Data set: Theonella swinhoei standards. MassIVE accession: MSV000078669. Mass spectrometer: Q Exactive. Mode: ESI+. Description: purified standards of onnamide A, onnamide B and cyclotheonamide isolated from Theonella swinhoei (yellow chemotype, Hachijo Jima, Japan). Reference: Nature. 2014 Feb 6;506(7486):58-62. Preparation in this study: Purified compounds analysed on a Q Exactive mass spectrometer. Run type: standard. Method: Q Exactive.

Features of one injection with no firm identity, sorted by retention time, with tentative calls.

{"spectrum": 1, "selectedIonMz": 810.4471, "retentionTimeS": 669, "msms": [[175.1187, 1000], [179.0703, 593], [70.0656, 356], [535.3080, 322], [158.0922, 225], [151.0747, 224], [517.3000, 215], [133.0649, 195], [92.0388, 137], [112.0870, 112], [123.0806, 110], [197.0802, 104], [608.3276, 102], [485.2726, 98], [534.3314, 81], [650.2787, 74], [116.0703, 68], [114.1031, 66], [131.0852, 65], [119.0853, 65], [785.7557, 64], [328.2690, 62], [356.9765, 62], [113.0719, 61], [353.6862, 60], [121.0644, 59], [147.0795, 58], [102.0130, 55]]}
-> Low-mass fragments fit 158.0922 C6H12N3O2+, 131.0852 C10H11+, 123.0806 C8H11O+, 119.0853 C9H11+, 116.0703 C5H10NO2+, 113.0719 C5H9N2O+, 112.0870 C5H10N3+, 70.0656 C4H8N+.

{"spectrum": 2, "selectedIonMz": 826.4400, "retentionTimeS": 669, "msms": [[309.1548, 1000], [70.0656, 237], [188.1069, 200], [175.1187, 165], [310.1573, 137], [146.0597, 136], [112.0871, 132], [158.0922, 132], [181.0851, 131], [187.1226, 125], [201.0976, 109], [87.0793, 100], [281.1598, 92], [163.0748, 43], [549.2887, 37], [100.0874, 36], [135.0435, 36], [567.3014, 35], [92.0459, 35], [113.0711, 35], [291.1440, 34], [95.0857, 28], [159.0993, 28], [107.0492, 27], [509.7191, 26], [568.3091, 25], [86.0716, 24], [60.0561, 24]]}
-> Low-mass fragments fit 158.0922 C6H12N3O2+, 112.0871 C5H10N3+, 70.0656 C4H8N+.

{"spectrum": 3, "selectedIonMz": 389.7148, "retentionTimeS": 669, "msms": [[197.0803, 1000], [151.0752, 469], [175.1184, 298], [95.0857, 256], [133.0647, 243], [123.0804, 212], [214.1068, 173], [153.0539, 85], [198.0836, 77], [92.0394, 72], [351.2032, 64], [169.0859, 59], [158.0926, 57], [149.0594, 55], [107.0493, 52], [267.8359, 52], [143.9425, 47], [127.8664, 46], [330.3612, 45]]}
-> Low-mass fragments fit 158.0926 C6H12N3O2+, 107.0493 C7H7O+, 95.0857 C7H11+.

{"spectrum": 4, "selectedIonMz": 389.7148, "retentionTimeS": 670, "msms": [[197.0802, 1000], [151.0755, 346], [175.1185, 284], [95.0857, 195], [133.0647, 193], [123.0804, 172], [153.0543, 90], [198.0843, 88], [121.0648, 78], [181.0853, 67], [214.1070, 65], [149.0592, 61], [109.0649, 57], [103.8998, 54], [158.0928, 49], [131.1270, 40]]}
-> Low-mass fragments fit 109.0649 C7H9O+, 95.0857 C7H11+.

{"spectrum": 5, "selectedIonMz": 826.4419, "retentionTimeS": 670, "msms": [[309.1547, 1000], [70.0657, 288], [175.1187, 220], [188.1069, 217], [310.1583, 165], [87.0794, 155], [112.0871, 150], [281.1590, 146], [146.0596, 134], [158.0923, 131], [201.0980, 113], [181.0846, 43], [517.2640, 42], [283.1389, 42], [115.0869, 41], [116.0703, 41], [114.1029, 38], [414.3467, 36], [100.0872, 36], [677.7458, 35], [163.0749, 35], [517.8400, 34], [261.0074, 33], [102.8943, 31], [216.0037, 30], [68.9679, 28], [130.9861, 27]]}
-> Low-mass fragments fit 158.0923 C6H12N3O2+, 112.0871 C5H10N3+, 70.0657 C4H8N+.

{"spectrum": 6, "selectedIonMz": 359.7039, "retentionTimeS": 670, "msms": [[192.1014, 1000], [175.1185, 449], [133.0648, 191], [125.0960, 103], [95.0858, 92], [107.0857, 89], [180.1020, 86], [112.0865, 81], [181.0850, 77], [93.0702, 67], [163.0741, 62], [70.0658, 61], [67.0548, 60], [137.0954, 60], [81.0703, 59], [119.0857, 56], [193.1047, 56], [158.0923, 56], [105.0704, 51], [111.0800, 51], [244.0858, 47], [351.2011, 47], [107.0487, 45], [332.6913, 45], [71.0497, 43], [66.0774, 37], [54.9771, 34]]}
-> Low-mass fragments fit 158.0923 C6H12N3O2+, 119.0857 C9H11+, 112.0865 C5H10N3+, 107.0857 C8H11+, 105.0704 C8H9+, 95.0858 C7H11+, 93.0702 C7H9+, 81.0703 C6H9+, 70.0658 C4H8N+, 67.0548 C5H7+.

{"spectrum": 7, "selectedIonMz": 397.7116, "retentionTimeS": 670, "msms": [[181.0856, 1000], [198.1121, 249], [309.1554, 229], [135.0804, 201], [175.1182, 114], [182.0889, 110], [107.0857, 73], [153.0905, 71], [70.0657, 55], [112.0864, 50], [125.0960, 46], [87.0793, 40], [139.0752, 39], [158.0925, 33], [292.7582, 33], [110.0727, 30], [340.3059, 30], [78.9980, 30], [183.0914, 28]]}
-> Low-mass fragments fit 107.0857 C8H11+, 70.0657 C4H8N+.

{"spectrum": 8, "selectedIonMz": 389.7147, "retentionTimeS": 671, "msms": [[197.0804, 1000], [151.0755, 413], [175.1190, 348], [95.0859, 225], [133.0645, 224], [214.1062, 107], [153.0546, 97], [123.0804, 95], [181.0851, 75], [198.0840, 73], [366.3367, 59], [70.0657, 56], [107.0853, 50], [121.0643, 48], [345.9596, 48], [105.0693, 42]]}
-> Low-mass fragments fit 95.0859 C7H11+, 70.0657 C4H8N+.

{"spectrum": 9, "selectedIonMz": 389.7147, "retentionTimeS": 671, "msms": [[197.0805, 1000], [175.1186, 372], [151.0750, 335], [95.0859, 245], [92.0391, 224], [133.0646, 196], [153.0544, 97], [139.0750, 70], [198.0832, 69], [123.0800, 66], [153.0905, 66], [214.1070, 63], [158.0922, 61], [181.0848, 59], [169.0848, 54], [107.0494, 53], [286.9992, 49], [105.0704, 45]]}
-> Low-mass fragments fit 158.0922 C6H12N3O2+, 107.0494 C7H7O+, 95.0859 C7H11+.

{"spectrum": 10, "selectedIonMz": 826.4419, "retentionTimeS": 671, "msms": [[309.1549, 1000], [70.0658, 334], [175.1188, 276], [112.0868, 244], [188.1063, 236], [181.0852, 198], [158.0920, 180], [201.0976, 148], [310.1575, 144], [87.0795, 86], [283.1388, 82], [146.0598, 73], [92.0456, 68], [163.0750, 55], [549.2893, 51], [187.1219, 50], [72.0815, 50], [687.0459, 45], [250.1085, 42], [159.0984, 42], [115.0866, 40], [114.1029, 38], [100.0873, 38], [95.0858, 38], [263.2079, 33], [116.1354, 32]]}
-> Low-mass fragments fit 112.0868 C5H10N3+, 70.0658 C4H8N+.

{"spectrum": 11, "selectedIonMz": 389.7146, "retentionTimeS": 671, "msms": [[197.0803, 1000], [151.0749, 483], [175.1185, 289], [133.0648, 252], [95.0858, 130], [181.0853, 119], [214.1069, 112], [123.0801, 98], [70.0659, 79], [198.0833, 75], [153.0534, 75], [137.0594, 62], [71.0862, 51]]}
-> Low-mass fragments fit 95.0858 C7H11+, 71.0862 C5H11+, 70.0659 C4H8N+.

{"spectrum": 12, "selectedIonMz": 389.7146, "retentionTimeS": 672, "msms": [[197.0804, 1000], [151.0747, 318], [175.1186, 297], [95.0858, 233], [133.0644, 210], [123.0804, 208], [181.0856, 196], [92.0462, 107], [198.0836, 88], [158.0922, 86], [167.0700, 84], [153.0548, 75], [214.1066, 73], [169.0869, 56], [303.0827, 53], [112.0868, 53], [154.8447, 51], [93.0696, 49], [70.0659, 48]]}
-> Low-mass fragments fit 169.0869 C9H13O3+, 158.0922 C6H12N3O2+, 112.0868 C5H10N3+, 95.0858 C7H11+.

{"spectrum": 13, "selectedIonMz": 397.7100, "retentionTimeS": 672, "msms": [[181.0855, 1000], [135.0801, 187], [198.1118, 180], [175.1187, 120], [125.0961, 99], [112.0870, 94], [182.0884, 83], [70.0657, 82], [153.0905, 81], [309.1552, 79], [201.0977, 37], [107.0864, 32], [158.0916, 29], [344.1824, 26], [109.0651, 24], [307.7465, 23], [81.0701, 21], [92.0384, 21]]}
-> Low-mass fragments fit 112.0870 C5H10N3+, 70.0657 C4H8N+.

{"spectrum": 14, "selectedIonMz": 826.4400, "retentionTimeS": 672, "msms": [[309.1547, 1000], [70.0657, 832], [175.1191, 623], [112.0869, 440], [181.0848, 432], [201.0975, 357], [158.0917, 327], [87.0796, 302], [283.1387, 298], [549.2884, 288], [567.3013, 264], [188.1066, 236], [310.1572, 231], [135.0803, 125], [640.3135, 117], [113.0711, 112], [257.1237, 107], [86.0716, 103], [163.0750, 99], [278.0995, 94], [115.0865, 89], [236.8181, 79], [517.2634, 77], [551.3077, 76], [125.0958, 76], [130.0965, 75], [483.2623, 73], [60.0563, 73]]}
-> Low-mass fragments fit 115.0865 C5H11N2O+, 113.0711 C5H9N2O+, 112.0869 C5H10N3+, 86.0716 C3H8N3+, 70.0657 C4H8N+.

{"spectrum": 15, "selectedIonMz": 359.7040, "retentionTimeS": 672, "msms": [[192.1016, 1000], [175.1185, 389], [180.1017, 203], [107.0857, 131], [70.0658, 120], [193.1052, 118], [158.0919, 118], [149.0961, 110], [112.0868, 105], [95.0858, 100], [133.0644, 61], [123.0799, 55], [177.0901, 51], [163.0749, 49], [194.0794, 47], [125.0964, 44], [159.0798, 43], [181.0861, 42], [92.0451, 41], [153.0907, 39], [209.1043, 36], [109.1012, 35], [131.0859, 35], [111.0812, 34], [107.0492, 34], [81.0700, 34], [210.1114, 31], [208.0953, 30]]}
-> Low-mass fragments fit 112.0868 C5H10N3+, 107.0857 C8H11+, 95.0858 C7H11+, 70.0658 C4H8N+.

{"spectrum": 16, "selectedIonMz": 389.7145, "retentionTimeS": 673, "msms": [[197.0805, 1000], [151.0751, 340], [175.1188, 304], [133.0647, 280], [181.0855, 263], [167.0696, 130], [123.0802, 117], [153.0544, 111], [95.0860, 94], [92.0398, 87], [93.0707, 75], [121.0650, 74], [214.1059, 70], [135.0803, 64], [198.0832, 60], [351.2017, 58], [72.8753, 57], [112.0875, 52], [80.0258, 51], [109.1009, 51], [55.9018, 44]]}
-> Low-mass fragments fit 121.0650 C8H9O+, 109.1009 C8H13+, 95.0860 C7H11+, 93.0707 C7H9+.

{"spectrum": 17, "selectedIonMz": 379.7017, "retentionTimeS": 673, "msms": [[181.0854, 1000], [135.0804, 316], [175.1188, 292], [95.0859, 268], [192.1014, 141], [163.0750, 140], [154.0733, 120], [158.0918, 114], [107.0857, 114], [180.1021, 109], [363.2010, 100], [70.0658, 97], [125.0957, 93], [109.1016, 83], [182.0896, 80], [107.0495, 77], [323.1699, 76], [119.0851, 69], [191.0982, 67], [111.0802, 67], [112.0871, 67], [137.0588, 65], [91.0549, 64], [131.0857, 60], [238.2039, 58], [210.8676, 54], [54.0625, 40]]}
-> Low-mass fragments fit 131.0857 C10H11+, 112.0871 C5H10N3+, 109.1016 C8H13+, 107.0857 C8H11+, 107.0495 C7H7O+, 95.0859 C7H11+, 91.0549 C7H7+, 70.0658 C4H8N+.

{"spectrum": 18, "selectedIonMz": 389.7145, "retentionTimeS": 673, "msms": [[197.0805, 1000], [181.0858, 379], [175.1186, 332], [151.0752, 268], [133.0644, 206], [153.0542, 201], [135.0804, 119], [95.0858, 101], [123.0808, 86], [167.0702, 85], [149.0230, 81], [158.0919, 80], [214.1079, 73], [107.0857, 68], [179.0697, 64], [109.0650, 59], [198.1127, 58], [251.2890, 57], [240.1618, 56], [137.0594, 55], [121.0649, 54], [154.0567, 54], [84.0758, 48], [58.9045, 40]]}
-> Low-mass fragments fit 123.0808 C8H11O+, 109.0650 C7H9O+, 107.0857 C8H11+, 95.0858 C7H11+.

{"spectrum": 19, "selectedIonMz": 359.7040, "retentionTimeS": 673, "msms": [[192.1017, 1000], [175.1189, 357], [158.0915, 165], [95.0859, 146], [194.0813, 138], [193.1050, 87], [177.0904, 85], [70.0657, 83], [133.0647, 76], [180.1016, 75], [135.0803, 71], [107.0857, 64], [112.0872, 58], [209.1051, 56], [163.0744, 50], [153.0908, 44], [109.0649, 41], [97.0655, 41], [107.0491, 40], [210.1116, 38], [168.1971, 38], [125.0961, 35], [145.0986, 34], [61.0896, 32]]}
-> Low-mass fragments fit 112.0872 C5H10N3+, 107.0857 C8H11+, 95.0859 C7H11+, 70.0657 C4H8N+.
